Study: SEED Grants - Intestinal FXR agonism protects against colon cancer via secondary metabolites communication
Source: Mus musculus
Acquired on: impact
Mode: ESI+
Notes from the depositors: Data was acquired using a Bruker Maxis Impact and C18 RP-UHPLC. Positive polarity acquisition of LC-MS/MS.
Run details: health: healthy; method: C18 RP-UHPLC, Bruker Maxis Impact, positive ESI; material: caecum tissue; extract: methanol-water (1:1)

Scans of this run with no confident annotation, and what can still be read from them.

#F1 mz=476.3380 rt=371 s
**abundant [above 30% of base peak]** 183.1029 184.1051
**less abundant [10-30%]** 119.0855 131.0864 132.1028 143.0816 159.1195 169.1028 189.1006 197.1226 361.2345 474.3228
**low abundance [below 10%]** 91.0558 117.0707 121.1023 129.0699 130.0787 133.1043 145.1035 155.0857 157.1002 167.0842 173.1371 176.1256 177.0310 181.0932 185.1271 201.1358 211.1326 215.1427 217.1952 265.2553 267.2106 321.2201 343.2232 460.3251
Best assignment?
Low-mass fragments fit 155.0857 C12H11+, 143.0816 C6H11N2O2+, 129.0699 C10H9+, 119.0855 C9H11+. No formula scored well. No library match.

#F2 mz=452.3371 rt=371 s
**abundant [above 30% of base peak]** 182.0960 [C13H12N+] 183.1034
**less abundant [10-30%]** 175.1240 397.3125
**low abundance [below 10%]** 119.0907 121.1029 159.1163 [C12H15+] 176.1264 184.0722 184.1066 197.1165 [C11H17O3+] 199.1632 211.1369 213.1589 215.1818 223.1598 254.1987 259.1707 289.2148 415.3184
Annotation?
Ion formula probably C26H46NO5+.

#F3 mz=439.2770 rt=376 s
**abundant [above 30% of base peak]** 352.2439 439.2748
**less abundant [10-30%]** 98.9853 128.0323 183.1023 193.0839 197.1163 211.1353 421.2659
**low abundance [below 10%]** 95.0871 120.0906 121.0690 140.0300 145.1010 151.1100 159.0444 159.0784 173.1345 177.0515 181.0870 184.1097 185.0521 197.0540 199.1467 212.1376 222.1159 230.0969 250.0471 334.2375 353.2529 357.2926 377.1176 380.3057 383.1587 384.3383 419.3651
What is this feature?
Precursor loses H2O to 421.2659. Low-mass fragments fit 145.1010 C11H13+. No formula scored well. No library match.
